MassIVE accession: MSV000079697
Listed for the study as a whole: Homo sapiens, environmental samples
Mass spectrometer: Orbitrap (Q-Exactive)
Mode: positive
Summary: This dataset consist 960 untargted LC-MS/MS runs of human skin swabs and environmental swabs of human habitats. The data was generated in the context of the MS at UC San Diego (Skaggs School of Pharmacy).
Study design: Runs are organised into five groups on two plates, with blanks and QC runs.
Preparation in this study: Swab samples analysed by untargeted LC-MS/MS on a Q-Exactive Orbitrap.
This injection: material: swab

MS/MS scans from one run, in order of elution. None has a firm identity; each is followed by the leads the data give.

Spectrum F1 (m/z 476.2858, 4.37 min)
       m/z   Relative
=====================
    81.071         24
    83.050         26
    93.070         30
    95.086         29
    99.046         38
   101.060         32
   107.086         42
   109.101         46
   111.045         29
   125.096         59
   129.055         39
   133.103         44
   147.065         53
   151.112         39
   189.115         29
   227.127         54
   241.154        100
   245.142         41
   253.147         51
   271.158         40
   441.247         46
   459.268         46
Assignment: Tentative composition C23H42NO9+. A better scan would help confirm this. (p = 0.73).
Annotated peaks: 245.142: C15H19NO2+• | 227.127: C12H19O4+ | 189.115: C12H15NO+• | 151.112: C10H15O+ | 147.065: C6H11O4+ | 129.055: C6H9O3+ | 125.096: C8H13O+ | 111.045: C6H7O2+ | 109.101: C8H13+ | 107.086: C8H11+ | 101.060: C5H9O2+ | 95.086: C7H11+ | 93.070: C7H9+ | 83.050: C5H7O+ | 81.071: C6H9+

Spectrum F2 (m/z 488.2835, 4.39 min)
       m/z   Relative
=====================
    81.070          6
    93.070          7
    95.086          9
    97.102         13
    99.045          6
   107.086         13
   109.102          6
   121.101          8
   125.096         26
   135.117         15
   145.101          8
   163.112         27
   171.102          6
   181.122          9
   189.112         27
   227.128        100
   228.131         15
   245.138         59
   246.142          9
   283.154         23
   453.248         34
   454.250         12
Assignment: Precursor loses H2O + NH3 to 453.248. Small ions: 171.102 C9H15O3+, 163.112 C11H15O+, 145.101 C11H13+, 135.117 C10H15+, 125.096 C8H13O+, 121.101 C9H13+, 109.102 C8H13+, 107.086 C8H11+, 99.045 C5H7O2+, 97.102 C7H13+, 95.086 C7H11+, 93.070 C7H9+, 81.070 C6H9+. Formula candidates: C24H42NO9+ 0.13. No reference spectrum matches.

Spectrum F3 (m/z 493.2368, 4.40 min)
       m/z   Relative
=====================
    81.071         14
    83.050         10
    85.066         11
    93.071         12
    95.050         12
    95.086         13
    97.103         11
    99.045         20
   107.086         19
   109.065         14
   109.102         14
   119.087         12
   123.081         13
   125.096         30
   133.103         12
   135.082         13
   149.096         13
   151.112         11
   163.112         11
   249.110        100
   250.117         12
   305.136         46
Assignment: Small ions: 163.112 C11H15O+, 151.112 C10H15O+, 149.096 C10H13O+, 125.096 C8H13O+, 123.081 C8H11O+, 109.102 C8H13+, 109.065 C7H9O+, 107.086 C8H11+, 99.045 C5H7O2+, 95.086 C7H11+, 95.050 C6H7O+, 83.050 C5H7O+. No formula scored well. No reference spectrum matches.

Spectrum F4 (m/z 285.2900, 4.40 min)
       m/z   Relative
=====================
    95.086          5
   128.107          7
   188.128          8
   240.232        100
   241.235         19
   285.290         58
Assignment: [M+H]+ of C17H36N2O; a weak lead is N-[3-(Dimethylamino)propyl]dodecanamide, CCCCCCCCCCCC(=O)NCCCN(C)C or something close to it. (p = 0.62).
Structure candidates for C17H36N2O [M+H]+, most likely first: N-[3-(Dimethylamino)propyl]dodecanamide, CCCCCCCCCCCC(=O)NCCCN(C)C, p=0.62 | not listed, p=0.38
Annotated peaks: 285.290: precursor | 240.232: C15H30NO+ | 128.107: C7H14NO+ | 95.086: C7H11+

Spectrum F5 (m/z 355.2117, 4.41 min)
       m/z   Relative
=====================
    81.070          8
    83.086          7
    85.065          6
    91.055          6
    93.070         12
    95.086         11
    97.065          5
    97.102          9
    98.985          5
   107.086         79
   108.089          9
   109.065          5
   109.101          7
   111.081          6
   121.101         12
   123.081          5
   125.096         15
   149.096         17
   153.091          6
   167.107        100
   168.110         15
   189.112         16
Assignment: Tentative composition C19H31O6+. (p = 0.64).
Annotated peaks: 189.112: C9H17O4+ | 167.107: C10H15O2+ | 153.091: C9H13O2+ | 149.096: C10H13O+ | 125.096: C8H13O+ | 123.081: C8H11O+ | 121.101: C9H13+ | 111.081: C7H11O+ | 109.101: C8H13+ | 109.065: C7H9O+ | 107.086: C8H11+ | 97.102: C7H13+ | 97.065: C6H9O+ | 95.086: C7H11+ | 93.070: C7H9+ | 91.055: C7H7+ | 85.065: C5H9O+ | 83.086: C6H11+ | 81.070: C6H9+

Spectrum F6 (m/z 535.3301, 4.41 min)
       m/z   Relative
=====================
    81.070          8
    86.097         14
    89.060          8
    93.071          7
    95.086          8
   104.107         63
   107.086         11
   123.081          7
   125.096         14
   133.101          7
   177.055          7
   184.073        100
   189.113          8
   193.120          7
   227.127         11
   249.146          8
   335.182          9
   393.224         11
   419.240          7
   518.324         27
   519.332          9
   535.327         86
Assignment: Small ions: 133.101 C10H13+, 125.096 C8H13O+, 123.081 C8H11O+, 107.086 C8H11+, 104.107 C5H14NO+, 95.086 C7H11+, 93.071 C7H9+, 89.060 C4H9O2+, 86.097 C5H12N+, 81.070 C6H9+. Often a marker: 104.107 (choline); isomers are possible. No formula scored well. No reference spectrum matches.

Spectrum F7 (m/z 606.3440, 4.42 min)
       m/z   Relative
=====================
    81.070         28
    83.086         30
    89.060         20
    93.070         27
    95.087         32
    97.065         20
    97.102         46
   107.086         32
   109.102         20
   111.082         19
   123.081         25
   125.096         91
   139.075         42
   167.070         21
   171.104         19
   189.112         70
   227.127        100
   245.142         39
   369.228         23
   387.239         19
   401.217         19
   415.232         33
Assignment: Small ions: 125.096 C8H13O+, 123.081 C8H11O+, 109.102 C8H13+, 107.086 C8H11+, 97.102 C7H13+, 97.065 C6H9O+, 93.070 C7H9+, 89.060 C4H9O2+, 83.086 C6H11+, 81.070 C6H9+. Often a marker: 89.060 (polyethylene glycol unit); isomers are possible. No formula scored well. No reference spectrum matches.

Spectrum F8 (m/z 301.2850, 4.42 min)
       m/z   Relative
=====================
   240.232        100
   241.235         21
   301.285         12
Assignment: [M+H]+ of C17H36N2O2; probably lauramidopropyl dimethylamine oxide, CCCCCCCCCCCC(=O)NCCC[N+](C)(C)[O-] or a near isomer. (p = 0.76).
Structure candidates for C17H36N2O2 [M+H]+, most likely first: lauramidopropyl dimethylamine oxide, CCCCCCCCCCCC(=O)NCCC[N+](C)(C)[O-], p=0.76 | not listed, p=0.24
Annotated peaks: 301.285: precursor | 240.232: C15H30NO+

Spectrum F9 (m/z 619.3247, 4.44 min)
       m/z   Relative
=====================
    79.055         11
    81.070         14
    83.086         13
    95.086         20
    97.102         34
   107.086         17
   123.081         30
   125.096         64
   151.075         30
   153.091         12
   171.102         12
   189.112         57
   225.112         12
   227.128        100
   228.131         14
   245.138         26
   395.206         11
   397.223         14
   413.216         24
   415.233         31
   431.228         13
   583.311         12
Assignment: Small ions: 171.102 C9H15O3+, 125.096 C8H13O+, 123.081 C8H11O+, 107.086 C8H11+, 97.102 C7H13+, 95.086 C7H11+, 83.086 C6H11+, 81.070 C6H9+, 79.055 C6H7+. Formula candidates: C37H47O8+ 0.18; C30H52O11P+ 0.16. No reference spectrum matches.

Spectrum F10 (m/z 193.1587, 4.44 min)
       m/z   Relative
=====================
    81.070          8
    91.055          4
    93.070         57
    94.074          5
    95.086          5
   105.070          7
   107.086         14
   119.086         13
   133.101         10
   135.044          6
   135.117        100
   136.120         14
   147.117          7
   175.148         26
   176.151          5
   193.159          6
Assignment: Ion C13H21O+, likely [M+H]+ of C13H20O; structure open. (p = 0.79).
Structure candidates for C13H20O [M+H]+, most likely first: Ionone, CC(=O)C=CC1C(C)=CCCC1(C)C, p=0.10 | 1-(3-methyl-6-prop-1-en-2-ylcyclohex-2-en-1-yl)propan-2-one, C=C(C)C1CCC(C)=CC1CC(C)=O, p=0.05 | pseudoionone, CC(=O)C=CC=C(C)CCC=C(C)C, p=0.04 | not listed, p=0.81
Annotated peaks: 193.159: precursor | 175.148: C13H19+ | 147.117: C11H15+ | 135.117: C10H15+ | 133.101: C10H13+ | 119.086: C9H11+ | 107.086: C8H11+ | 105.070: C8H9+ | 95.086: C7H11+ | 93.070: C7H9+ | 91.055: C7H7+ | 81.070: C6H9+

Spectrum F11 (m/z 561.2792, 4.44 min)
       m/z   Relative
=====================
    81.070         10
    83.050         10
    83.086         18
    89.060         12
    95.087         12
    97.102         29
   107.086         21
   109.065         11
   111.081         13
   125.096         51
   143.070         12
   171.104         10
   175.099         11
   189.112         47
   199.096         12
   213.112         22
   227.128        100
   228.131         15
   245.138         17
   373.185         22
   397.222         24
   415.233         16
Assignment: Small ions: 143.070 C7H11O3+, 125.096 C8H13O+, 111.081 C7H11O+, 109.065 C7H9O+, 107.086 C8H11+, 97.102 C7H13+, 89.060 C4H9O2+, 83.086 C6H11+, 83.050 C5H7O+, 81.070 C6H9+. Formula candidates: C29H41N2O9+ 0.13. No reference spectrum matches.

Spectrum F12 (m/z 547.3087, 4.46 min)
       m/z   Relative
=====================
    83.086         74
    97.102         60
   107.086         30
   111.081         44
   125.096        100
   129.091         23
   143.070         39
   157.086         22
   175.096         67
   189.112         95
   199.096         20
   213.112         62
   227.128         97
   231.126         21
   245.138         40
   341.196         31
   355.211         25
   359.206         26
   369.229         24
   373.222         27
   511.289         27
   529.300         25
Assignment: Tentative composition C27H47O11+.
Annotated peaks: 529.300: C27H45O10+ | 511.289: C27H43O9+ | 373.222: C19H33O7+ | 359.206: C18H31O7+ | 355.211: C19H31O6+ | 341.196: C18H29O6+ | 245.138: C12H21O5+ | 227.128: C12H19O4+ | 213.112: C11H17O4+ | 199.096: C10H15O4+ | 189.112: C9H17O4+ | 175.096: C8H15O4+ | 157.086: C8H13O3+ | 143.070: C7H11O3+ | 129.091: C7H13O2+ | 125.096: C8H13O+ | 111.081: C7H11O+ | 107.086: C8H11+ | 97.102: C7H13+ | 83.086: C6H11+

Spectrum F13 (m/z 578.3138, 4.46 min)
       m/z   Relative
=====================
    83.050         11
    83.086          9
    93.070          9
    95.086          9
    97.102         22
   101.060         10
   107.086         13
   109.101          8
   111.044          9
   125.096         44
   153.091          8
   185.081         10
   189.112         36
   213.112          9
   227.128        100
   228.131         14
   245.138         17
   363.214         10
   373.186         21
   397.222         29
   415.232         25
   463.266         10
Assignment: Tentative composition C27H48NO12+.
Annotated peaks: 415.232: C21H35O8+ | 397.222: C21H33O7+ | 373.186: C18H29O8+ | 245.138: C12H21O5+ | 227.128: C12H19O4+ | 213.112: C11H17O4+ | 189.112: C9H17O4+ | 185.081: C9H13O4+ | 153.091: C9H13O2+ | 125.096: C8H13O+ | 111.044: C6H7O2+ | 109.101: C8H13+ | 107.086: C8H11+ | 101.060: C5H9O2+ | 97.102: C7H13+ | 95.086: C7H11+ | 93.070: C7H9+ | 83.086: C6H11+ | 83.050: C5H7O+

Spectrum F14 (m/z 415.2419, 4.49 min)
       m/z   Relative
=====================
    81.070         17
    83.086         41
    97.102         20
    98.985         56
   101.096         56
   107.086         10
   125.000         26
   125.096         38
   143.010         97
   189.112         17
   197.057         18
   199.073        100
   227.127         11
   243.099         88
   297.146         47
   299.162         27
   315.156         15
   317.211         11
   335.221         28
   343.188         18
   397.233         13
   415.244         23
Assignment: Precursor loses H2O to 397.233. Small ions: 125.096 C8H13O+, 107.086 C8H11+, 101.096 C6H13O+, 97.102 C7H13+, 83.086 C6H11+, 81.070 C6H9+. No formula scored well. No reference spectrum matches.

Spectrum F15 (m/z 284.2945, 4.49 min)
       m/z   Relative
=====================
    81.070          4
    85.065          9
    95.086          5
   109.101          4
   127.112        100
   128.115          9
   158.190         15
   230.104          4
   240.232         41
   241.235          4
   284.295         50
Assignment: Ion C18H38NO+, likely [M+H]+ of C18H37NO; structure open. (p = 0.80).
Annotated peaks: 284.295: precursor | 240.232: C15H30NO+ | 158.190: C10H24N+ | 127.112: C8H15O+ | 109.101: C8H13+ | 95.086: C7H11+ | 85.065: C5H9O+ | 81.070: C6H9+

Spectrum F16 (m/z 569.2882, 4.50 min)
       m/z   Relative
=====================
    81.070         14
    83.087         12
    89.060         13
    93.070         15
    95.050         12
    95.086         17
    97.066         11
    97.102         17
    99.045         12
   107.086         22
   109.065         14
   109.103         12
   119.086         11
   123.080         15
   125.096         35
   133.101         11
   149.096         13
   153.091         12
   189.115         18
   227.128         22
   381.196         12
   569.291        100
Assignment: Small ions: 149.096 C10H13O+, 133.101 C10H13+, 125.096 C8H13O+, 123.080 C8H11O+, 119.086 C9H11+, 109.065 C7H9O+, 107.086 C8H11+, 99.045 C5H7O2+, 97.102 C7H13+, 95.086 C7H11+, 95.050 C6H7O+, 93.070 C7H9+, 89.060 C4H9O2+, 81.070 C6H9+. Often a marker: 89.060 (polyethylene glycol unit); isomers are possible. Formula candidates: C28H45N2O8S+ 0.26. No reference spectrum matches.

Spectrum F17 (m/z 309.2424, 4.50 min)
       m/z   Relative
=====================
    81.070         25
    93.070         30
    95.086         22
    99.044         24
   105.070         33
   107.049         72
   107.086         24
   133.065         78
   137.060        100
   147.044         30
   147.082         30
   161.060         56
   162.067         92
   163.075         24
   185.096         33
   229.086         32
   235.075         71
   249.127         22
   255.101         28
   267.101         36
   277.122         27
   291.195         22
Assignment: Ion C19H33O3+, likely [M+H]+ of C19H32O3; structure open. (p = 0.77).
Annotated peaks: 163.075: C10H11O2+ | 137.060: C8H9O2+ | 133.065: C9H9O+ | 107.086: C8H11+ | 107.049: C7H7O+ | 105.070: C8H9+ | 99.044: C5H7O2+ | 95.086: C7H11+ | 93.070: C7H9+ | 81.070: C6H9+

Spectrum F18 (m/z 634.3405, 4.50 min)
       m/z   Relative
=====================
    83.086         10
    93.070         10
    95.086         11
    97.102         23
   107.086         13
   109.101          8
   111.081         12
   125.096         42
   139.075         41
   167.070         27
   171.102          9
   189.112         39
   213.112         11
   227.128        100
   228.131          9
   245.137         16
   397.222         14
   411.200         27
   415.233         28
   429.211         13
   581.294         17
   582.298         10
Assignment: Tentative composition C30H52NO13+. (p = 0.69).
Annotated peaks: 581.294: C30H45O11+ | 415.233: C21H35O8+ | 397.222: C21H33O7+ | 227.128: C12H19O4+ | 213.112: C11H17O4+ | 189.112: C9H17O4+ | 171.102: C9H15O3+ | 167.070: C9H11O3+ | 139.075: C8H11O2+ | 125.096: C8H13O+ | 111.081: C7H11O+ | 109.101: C8H13+ | 107.086: C8H11+ | 97.102: C7H13+ | 95.086: C7H11+ | 93.070: C7H9+ | 83.086: C6H11+

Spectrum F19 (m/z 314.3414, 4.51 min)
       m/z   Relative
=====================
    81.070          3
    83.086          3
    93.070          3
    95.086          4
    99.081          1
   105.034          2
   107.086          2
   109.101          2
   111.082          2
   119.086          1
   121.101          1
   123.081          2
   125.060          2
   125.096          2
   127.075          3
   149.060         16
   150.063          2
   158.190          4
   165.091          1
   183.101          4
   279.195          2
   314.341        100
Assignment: Ion formula C20H44NO+; adduct and structure open. A better scan would help confirm this.

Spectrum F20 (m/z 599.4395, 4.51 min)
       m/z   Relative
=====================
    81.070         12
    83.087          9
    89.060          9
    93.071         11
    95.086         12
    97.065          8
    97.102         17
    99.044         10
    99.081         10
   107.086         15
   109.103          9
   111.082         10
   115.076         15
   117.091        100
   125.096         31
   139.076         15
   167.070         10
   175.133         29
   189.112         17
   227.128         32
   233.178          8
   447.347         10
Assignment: Small ions: 167.070 C9H11O3+, 125.096 C8H13O+, 117.091 C6H13O2+, 115.076 C6H11O2+, 107.086 C8H11+, 99.081 C6H11O+, 99.044 C5H7O2+, 97.102 C7H13+, 97.065 C6H9O+, 95.086 C7H11+, 89.060 C4H9O2+, 81.070 C6H9+. No formula scored well. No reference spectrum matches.

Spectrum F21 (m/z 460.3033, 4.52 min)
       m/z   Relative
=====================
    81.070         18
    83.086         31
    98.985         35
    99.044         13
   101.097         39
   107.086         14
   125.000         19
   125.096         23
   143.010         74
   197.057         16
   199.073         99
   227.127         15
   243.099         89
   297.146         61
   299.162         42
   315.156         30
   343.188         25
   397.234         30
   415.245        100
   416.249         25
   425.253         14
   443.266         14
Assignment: Ion C20H47NO8P+, likely [M+NH4]+ of C20H43O8P; structure open. (p = 0.78).
Annotated peaks: 415.245: C18H40O8P+ | 397.234: C18H38O7P+ | 343.188: C14H32O7P+ | 315.156: C12H28O7P+ | 299.162: C12H28O6P+ | 243.099: C8H20O6P+ | 227.127: C12H19O4+ | 199.073: C6H16O5P+ | 197.057: C6H14O5P+ | 143.010: C2H8O5P+ | 125.096: C8H13O+ | 125.000: C2H6O4P+ | 107.086: C8H11+ | 101.097: C6H13O+ | 99.044: C5H7O2+ | 98.985: H4O4P+ | 83.086: C6H11+ | 81.070: C6H9+

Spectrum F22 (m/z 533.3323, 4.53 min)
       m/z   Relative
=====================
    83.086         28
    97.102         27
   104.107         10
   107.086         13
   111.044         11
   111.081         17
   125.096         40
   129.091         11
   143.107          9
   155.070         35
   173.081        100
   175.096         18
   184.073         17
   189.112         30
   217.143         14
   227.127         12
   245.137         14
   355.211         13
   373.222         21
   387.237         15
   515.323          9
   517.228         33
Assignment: Tentative composition C27H49O10+.
Annotated peaks: 515.323: C27H47O9+ | 387.237: C20H35O7+ | 373.222: C19H33O7+ | 355.211: C19H31O6+ | 227.127: C12H19O4+ | 217.143: C11H21O4+ | 189.112: C9H17O4+ | 184.073: C9H12O4+• | 175.096: C8H15O4+ | 173.081: C8H13O4+ | 155.070: C8H11O3+ | 143.107: C8H15O2+ | 129.091: C7H13O2+ | 125.096: C8H13O+ | 111.081: C7H11O+ | 111.044: C6H7O2+ | 107.086: C8H11+ | 97.102: C7H13+ | 83.086: C6H11+
